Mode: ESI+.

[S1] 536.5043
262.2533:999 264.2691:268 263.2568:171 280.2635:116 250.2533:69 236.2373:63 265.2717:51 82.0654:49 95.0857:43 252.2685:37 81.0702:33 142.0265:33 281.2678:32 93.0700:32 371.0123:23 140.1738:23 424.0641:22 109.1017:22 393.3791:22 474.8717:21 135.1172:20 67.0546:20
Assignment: C34H66NO3+; most likely C34H65NO3 as [M+H]+. No structure assigned. Likely class: Sphingolipids. A better scan would help confirm this. Confidence 0.91. RT 417 s.
Peak formulas, by exact mass: 280.2635 C18H34NO+; 264.2691 C18H34N+; 262.2533 C18H32N+; 250.2533 C17H32N+; 236.2373 C16H30N+; 95.0857 C7H11+; 82.0654 C5H8N+

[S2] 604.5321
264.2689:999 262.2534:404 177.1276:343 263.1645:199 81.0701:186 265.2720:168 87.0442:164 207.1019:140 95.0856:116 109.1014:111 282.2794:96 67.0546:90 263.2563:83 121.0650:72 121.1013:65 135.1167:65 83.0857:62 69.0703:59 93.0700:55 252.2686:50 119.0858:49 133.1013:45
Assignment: Ion formula probably C38H70NO4+. Confidence 0.69. RT 463 s.
Peak formulas, by exact mass: 282.2794 C18H36NO+; 264.2689 C18H34N+; 263.1645 C16H23O3+; 262.2534 C18H32N+; 252.2686 C17H34N+; 207.1019 C12H15O3+; 177.1276 C12H17O+; 135.1167 C10H15+; 133.1013 C10H13+; 121.1013 C9H13+; 121.0650 C8H9O+; 119.0858 C9H11+; 109.1014 C8H13+; 95.0856 C7H11+; 93.0700 C7H9+; 87.0442 C4H7O2+; 83.0857 C6H11+; 81.0701 C6H9+; 69.0703 C5H9+; 67.0546 C5H7+

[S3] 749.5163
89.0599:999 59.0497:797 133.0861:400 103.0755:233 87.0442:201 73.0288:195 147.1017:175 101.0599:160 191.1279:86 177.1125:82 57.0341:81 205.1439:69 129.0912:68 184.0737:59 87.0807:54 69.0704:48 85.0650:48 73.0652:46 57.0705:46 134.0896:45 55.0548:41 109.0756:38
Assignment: By mass alone: 147.1017 C7H15O3+, 133.0861 C6H13O3+, 129.0912 C7H13O2+, 103.0755 C5H11O2+, 101.0599 C5H9O2+, 89.0599 C4H9O2+, 87.0807 C5H11O+, 87.0442 C4H7O2+, 73.0288 C3H5O2+, 59.0497 C3H7O+, 57.0341 C3H5O+. Commonly read as 133.0861 (polyethylene glycol unit), 89.0599 (polyethylene glycol unit), though other structures fit. Tentative formulas, best first: C38H73N2O12+ 0.29. RT 403 s.

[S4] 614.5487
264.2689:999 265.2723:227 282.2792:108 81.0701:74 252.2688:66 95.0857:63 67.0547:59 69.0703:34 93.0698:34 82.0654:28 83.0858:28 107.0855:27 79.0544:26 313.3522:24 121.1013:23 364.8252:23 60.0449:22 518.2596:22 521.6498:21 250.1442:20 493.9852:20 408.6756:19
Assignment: By mass alone: 95.0857 C7H11+, 81.0701 C6H9+, 67.0547 C5H7+. RT 482 s.

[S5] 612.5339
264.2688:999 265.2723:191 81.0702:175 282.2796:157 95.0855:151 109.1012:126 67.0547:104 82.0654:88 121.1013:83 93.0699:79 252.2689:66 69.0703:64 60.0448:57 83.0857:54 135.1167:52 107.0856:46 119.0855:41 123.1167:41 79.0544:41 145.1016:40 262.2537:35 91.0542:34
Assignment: By mass alone: 135.1167 C10H15+, 121.1013 C9H13+, 109.1012 C8H13+, 95.0855 C7H11+, 93.0699 C7H9+, 83.0857 C6H11+, 82.0654 C5H8N+, 81.0702 C6H9+, 69.0703 C5H9+, 67.0547 C5H7+, 60.0448 C2H6NO+. Tentative formulas, best first: C40H70NO3+ 0.36. RT 445 s.

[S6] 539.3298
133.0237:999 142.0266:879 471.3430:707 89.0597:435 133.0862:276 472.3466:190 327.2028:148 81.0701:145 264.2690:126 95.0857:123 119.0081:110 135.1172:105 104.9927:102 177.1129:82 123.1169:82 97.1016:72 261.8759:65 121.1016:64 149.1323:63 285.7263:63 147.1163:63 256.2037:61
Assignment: By mass alone: 149.1323 C11H17+, 135.1172 C10H15+, 133.0862 C6H13O3+, 123.1169 C9H15+, 121.1016 C9H13+, 97.1016 C7H13+, 95.0857 C7H11+, 89.0597 C4H9O2+, 81.0701 C6H9+. Commonly read as 133.0862 (polyethylene glycol unit), 89.0597 (polyethylene glycol unit), though other structures fit. RT 409 s.

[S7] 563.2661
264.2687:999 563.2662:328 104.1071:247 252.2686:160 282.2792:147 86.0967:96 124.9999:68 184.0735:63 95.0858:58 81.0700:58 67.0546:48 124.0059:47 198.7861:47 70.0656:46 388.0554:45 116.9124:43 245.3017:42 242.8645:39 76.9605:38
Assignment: By mass alone: 104.1071 C5H14NO+, 95.0858 C7H11+, 86.0967 C5H12N+, 81.0700 C6H9+. Commonly read as 104.1071 (choline), though other structures fit. RT 383 s.

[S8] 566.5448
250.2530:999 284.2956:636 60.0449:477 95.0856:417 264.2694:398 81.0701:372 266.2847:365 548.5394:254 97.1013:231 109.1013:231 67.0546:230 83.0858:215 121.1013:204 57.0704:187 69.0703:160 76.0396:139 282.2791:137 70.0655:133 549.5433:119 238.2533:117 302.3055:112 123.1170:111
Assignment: By mass alone: 123.1170 C9H15+, 121.1013 C9H13+, 109.1013 C8H13+, 97.1013 C7H13+, 95.0856 C7H11+, 83.0858 C6H11+, 81.0701 C6H9+, 76.0396 C2H6NO2+, 70.0655 C4H8N+, 69.0703 C5H9+, 67.0546 C5H7+, 60.0449 C2H6NO+, 57.0704 C4H9+. RT 456 s.

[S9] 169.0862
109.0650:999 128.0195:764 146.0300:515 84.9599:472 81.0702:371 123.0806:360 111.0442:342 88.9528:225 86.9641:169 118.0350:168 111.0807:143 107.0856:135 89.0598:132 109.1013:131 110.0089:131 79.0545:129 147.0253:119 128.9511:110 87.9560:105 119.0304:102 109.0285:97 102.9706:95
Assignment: C9H13O3+; most likely C9H12O3 as [M+H]+. No structure assigned. RT 583 s.

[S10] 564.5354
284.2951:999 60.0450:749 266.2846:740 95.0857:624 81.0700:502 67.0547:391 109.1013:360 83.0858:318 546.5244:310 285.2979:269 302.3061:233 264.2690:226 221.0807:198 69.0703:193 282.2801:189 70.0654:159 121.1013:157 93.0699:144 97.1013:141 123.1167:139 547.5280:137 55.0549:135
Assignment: Tentatively the lipid Cer 36:2;O2 (C36H69NO3, [M+H]+). Confidence 0.61. RT 459 s.
Peak formulas, by exact mass: 546.5244 C36H68NO2+ loss of H2O; 302.3061 C18H40NO2+; 284.2951 C18H38NO+; 282.2801 C18H36NO+; 266.2846 C18H36N+; 264.2690 C18H34N+; 123.1167 C9H15+; 121.1013 C9H13+; 109.1013 C8H13+; 97.1013 C7H13+; 95.0857 C7H11+; 93.0699 C7H9+; 83.0858 C6H11+; 81.0700 C6H9+; 70.0654 C4H8N+; 69.0703 C5H9+; 67.0547 C5H7+; 60.0450 C2H6NO+; 55.0549 C4H7+

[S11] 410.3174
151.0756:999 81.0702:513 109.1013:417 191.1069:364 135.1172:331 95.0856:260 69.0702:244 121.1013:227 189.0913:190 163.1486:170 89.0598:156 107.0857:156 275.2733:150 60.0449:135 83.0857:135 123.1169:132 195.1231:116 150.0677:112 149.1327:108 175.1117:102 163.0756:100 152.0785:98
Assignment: By mass alone: 163.1486 C12H19+, 151.0756 C9H11O2+, 149.1327 C11H17+, 135.1172 C10H15+, 123.1169 C9H15+, 121.1013 C9H13+, 109.1013 C8H13+, 107.0857 C8H11+, 95.0856 C7H11+, 89.0598 C4H9O2+, 83.0857 C6H11+, 81.0702 C6H9+, 69.0702 C5H9+, 60.0449 C2H6NO+. Commonly read as 89.0598 (polyethylene glycol unit), though other structures fit. RT 447 s.

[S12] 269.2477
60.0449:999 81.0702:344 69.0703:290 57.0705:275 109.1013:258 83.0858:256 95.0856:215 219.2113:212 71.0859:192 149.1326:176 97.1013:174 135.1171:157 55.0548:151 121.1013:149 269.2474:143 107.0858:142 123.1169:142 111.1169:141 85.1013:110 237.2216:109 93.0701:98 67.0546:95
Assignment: The ion is C17H33O2+. Confidence 0.99. RT 360 s.
Peak formulas, by exact mass: 269.2474 C17H33O2+ (precursor); 237.2216 C16H29O+ loss of CH4O; 219.2113 C16H27+ loss of CH6O2; 135.1171 C10H15+; 123.1169 C9H15+; 121.1013 C9H13+; 111.1169 C8H15+; 109.1013 C8H13+; 107.0858 C8H11+; 97.1013 C7H13+; 95.0856 C7H11+; 93.0701 C7H9+; 85.1013 C6H13+; 83.0858 C6H11+; 81.0702 C6H9+; 71.0859 C5H11+; 69.0703 C5H9+; 67.0546 C5H7+; 57.0705 C4H9+; 55.0548 C4H7+

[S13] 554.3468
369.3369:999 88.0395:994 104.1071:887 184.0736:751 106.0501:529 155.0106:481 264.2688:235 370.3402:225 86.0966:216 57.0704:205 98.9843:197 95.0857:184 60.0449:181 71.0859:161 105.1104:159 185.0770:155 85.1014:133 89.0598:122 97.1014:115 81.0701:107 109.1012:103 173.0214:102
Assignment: Tentatively the lipid LPS 20:0 (C26H52NO9P, [M+H]+). Confidence 0.67. RT 369 s.
Peak formulas, by exact mass: 369.3369 C23H45O3+; 264.2688 C18H34N+; 184.0736 C5H15NO4P+; 173.0214 C3H10O6P+; 155.0106 C3H8O5P+; 109.1012 C8H13+; 106.0501 C3H8NO3+; 104.1071 C5H14NO+; 98.9843 H4O4P+; 97.1014 C7H13+; 95.0857 C7H11+; 89.0598 C4H9O2+; 88.0395 C3H6NO2+; 86.0966 C5H12N+; 85.1014 C6H13+; 81.0701 C6H9+; 71.0859 C5H11+; 60.0449 C2H6NO+; 57.0704 C4H9+

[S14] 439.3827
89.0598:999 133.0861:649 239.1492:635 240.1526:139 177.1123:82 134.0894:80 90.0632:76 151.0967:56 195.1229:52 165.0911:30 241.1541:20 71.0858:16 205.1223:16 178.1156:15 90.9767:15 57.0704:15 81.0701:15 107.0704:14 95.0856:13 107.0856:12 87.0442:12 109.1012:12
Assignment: C23H52NO6+; most likely C23H48O6 as [M+NH4]+. No structure assigned. The selected precursor is its M+1 isotope peak. Confidence 0.92. RT 368 s.

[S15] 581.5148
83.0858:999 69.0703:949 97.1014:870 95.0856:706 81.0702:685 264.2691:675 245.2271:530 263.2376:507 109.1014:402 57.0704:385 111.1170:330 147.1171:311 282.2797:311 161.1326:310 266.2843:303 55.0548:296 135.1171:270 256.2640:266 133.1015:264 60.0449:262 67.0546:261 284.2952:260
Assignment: Ion formula probably C36H69O5+. Confidence 0.72. RT 487 s.
Candidates for C36H68O5 [M+H]+, with the chance of each: 12-(12-hydroxyoctadecanoyloxy)octadec-9-enoic acid, CCCCCCC(O)CCCCCCCCCCC(=O)OC(CC=CCCCCCCCC(=O)O)CCCCCC 0.16; [(Z,12R)-12-hydroxyoctadec-9-enoyl] 12-hydroxyoctadecanoate, CCCCCCC(O)CC=CCCCCCCCC(=O)OC(=O)CCCCCCCCCCC(O)CCCCCC 0.07; not listed 0.77
Peak formulas, by exact mass: 263.2376 C18H31O+; 245.2271 C18H29+; 161.1326 C12H17+; 147.1171 C11H15+; 135.1171 C10H15+; 133.1015 C10H13+; 111.1170 C8H15+; 109.1014 C8H13+; 97.1014 C7H13+; 95.0856 C7H11+; 83.0858 C6H11+; 81.0702 C6H9+; 69.0703 C5H9+; 67.0546 C5H7+; 57.0704 C4H9+; 55.0548 C4H7+

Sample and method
Source: Mus musculus
Mass spectrometer: Q Exactive
Material: feces
Method: C18 positive mode DDA Q Exactive
Dataset: Maternal Infant Mouse Antibiotics
